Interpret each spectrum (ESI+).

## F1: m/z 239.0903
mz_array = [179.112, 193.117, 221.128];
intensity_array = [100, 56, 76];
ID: Tentative composition C12H15O5+. This scan alone may not settle the call. Much of the strong signal is not assigned to this ion. Eluted at 10.4 min.

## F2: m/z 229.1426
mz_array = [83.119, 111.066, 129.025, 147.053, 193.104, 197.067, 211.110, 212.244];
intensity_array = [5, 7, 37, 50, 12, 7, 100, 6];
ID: The ion is C12H21O4+. This scan alone may not settle the call. Much of the strong signal is not assigned to this ion. Eluted at 10.4 min.

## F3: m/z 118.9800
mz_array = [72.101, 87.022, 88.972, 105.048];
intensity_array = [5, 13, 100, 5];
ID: Likely inorganic or metal-containing ion. This scan alone may not settle the call. Eluted at 10.4 min.

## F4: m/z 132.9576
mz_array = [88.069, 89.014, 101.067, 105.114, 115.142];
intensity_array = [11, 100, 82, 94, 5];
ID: Likely inorganic or metal-containing ion. This scan alone may not settle the call. Eluted at 10.4 min.

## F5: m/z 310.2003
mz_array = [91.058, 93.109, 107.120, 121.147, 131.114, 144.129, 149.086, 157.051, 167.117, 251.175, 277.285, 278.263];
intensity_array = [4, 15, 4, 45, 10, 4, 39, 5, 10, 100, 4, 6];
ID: Tentative composition C15H29NNaO4+. This ion alone may not settle the call. Much of the strong signal is not assigned to this ion. Eluted at 10.4 min.

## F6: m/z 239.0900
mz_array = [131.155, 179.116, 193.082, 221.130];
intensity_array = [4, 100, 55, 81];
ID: Tentative composition C12H15O5+. This scan alone may not settle the call. Much of the strong signal is not assigned to this ion. Eluted at 10.4 min.

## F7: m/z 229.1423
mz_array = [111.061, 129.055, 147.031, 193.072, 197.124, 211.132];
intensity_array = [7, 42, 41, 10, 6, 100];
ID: Tentative composition C12H21O4+. This scan alone may not settle the call. Eluted at 10.4 min.
Peak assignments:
m/z 211.132 C12H19O3+
m/z 129.055 C6H9O3+

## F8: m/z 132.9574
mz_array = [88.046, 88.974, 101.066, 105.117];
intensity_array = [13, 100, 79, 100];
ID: Likely inorganic or metal-containing ion. This scan alone may not settle the call. Eluted at 10.4 min.

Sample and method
Source: Homo sapiens
Mass spectrometer: LTQ Orbitrap Velos (Thermo Scientific)
Study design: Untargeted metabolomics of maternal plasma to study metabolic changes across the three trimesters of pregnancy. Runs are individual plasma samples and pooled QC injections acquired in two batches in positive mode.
Material: maternal plasma
Data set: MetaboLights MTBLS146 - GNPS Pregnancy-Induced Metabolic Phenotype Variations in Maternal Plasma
